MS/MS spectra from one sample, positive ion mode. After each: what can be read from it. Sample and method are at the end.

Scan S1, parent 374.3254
374.327 : 100 (C21H44NO4+ (precursor)), 255.231 : 70 (C16H31O2+), 256.238 : 14, 372.313 : 9, 227.202 : 4 (C14H27O2+), 123.118 : 3 (C9H15+), 177.113 : 3, 101.059 : 3 (C5H9O2+),
175.150 : 3, 337.274 : 3
Annotation?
[M]+ of C21H44NO4; a weak lead is bis(2-hydroxyethyl)-methyl-(2-tetradecanoyloxyethyl)azanium, CCCCCCCCCCCCCC(=O)OCC[N+](C)(CCO)CCO or something close to it. Retention 5.7 min.
Structure candidates for C21H44NO4 [M]+, most likely first: bis(2-hydroxyethyl)-methyl-(2-tetradecanoyloxyethyl)azanium, CCCCCCCCCCCCCC(=O)OCC[N+](C)(CCO)CCO, p=0.68; something else, p=0.32

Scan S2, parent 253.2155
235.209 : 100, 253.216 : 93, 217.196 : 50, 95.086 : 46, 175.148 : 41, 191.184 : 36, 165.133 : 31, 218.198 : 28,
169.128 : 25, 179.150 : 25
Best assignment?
Ion formula probably C16H29O2+. Retention 5.8 min.

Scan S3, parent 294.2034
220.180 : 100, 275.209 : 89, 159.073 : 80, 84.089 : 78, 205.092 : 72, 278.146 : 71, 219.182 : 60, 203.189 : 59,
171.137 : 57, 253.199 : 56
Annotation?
Ion formula probably C17H28NO3+. A better scan would help confirm this. Retention 5.8 min.

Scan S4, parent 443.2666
363.310 : 100 (C20H43O5+), 364.315 : 15, 195.123 : 11 (C8H19O5+), 133.087 : 3, 257.258 : 2, 89.058 : 2, 177.115 : 2, 365.312 : 2,
107.070 : 2, 301.277 : 2
Which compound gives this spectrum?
Likely CCCCCCCCCCCCOCCOCCOCCOCCOS(=O)(=O)O or a close isomer (C20H42O8S, [M+H]+). Class: Organic sulfuric acids and derivatives. Retention 5.8 min.
Structure candidates for C20H42O8S [M+H]+, most likely first: CCCCCCCCCCCCOCCOCCOCCOCCOS(=O)(=O)O, p=0.75; something else, p=0.25

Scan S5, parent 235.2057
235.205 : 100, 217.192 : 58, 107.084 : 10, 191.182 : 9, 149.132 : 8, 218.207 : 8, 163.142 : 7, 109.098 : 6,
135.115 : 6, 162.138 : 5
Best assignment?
Ion formula probably C16H27O+. Retention 5.8 min.

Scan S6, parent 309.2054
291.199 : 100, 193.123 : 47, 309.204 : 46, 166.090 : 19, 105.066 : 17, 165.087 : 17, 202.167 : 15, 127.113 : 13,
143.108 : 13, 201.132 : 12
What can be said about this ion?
Ion C18H29O4+, likely [M+H]+ of C18H28O4; structure open. Retention 5.8 min.

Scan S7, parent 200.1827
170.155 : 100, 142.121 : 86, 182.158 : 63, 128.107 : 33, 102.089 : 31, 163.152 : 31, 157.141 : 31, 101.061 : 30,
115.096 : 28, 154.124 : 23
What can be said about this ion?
Formula: undetermined. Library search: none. Retention 5.8 min.

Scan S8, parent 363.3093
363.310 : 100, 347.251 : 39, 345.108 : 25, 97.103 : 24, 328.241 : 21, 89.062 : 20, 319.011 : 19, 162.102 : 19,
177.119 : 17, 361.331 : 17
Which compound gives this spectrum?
Ion formula C20H43O5+; adduct and structure open. A better scan would help confirm this. Some main peaks are unassigned, so the spectrum may be mixed. Retention 5.9 min.

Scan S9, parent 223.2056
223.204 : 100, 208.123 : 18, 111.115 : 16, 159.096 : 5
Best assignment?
Ion formula probably C15H27O+. This ion alone may not settle the call. Retention 5.9 min.

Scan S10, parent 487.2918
407.336 : 100 (C22H47O6+), 408.342 : 21, 239.150 : 15 (C10H23O6+), 133.086 : 9 (C6H13O3+), 177.112 : 4, 302.278 : 3, 257.246 : 3, 301.273 : 3,
213.215 : 3, 445.235 : 2
Annotation?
Likely C12-alkyl-5-ethoxy-sulfate, CCCCCCCCCCCCOCCOCCOCCOCCOCCOS(=O)(=O)O or a close isomer (C22H46O9S, [M+H]+). Class: Organic sulfuric acids and derivatives. Retention 5.9 min.
Structure candidates for C22H46O9S [M+H]+, most likely first: C12-alkyl-5-ethoxy-sulfate, CCCCCCCCCCCCOCCOCCOCCOCCOCCOS(=O)(=O)O, p=0.74; something else, p=0.26

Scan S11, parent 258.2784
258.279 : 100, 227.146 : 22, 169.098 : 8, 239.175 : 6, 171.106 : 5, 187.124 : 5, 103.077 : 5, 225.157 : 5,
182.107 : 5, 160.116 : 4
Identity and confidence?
Ion formula probably C16H36NO+. A better scan would help confirm this. Retention 5.9 min.

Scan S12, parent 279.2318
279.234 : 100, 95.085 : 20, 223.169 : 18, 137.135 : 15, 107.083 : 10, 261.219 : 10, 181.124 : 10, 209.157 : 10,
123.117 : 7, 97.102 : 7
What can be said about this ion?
Ion formula C18H31O2+; adduct and structure open. Retention 5.9 min.

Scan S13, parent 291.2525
291.254 : 100 (C16H35O4+ (precursor)), 151.098 : 50 (C6H15O4+), 229.217 : 25 (C14H29O2+), 133.086 : 20, 99.119 : 16, 131.085 : 15, 152.102 : 15, 89.058 : 14,
99.080 : 13 (C6H11O+), 147.118 : 13 (C11H15+)
What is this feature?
[M+H]+ of C16H34O4; a weak lead is 2-[2-(2-decoxyethoxy)ethoxy]ethanol, CCCCCCCCCCOCCOCCOCCO or something close to it. Retention 5.9 min.
Structure candidates for C16H34O4 [M+H]+, most likely first: 2-[2-(2-decoxyethoxy)ethoxy]ethanol, CCCCCCCCCCOCCOCCOCCO, p=0.63; something else, p=0.37

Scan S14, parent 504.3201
407.338 : 100 (C22H47O6+), 424.366 : 53, 408.343 : 22, 322.309 : 22 (C21H40NO+), 425.372 : 21, 133.085 : 21 (C6H13O3+), 169.190 : 15, 220.928 : 13,
239.154 : 11, 221.139 : 10 (C10H21O5+)
What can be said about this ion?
Ion formula probably C22H50NO9S+. A better scan would help confirm this. Retention 5.9 min.

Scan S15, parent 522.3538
184.074 : 100 (C5H15NO4P+), 522.361 : 41, 185.078 : 11, 445.294 : 7, 228.166 : 4, 340.231 : 4, 175.154 : 4, 263.167 : 4,
218.163 : 4, 308.156 : 4
Which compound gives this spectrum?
Ion formula probably C26H53NO7P+. Class: Glycerophospholipids. Retention 5.9 min.

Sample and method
Source: Homo sapiens
MS platform: maXis
Preparation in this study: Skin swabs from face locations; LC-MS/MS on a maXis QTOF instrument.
Treatment: Colgate facial cleanser
Material: facial skin swab
Time: day 14, 24 hours after use
Study: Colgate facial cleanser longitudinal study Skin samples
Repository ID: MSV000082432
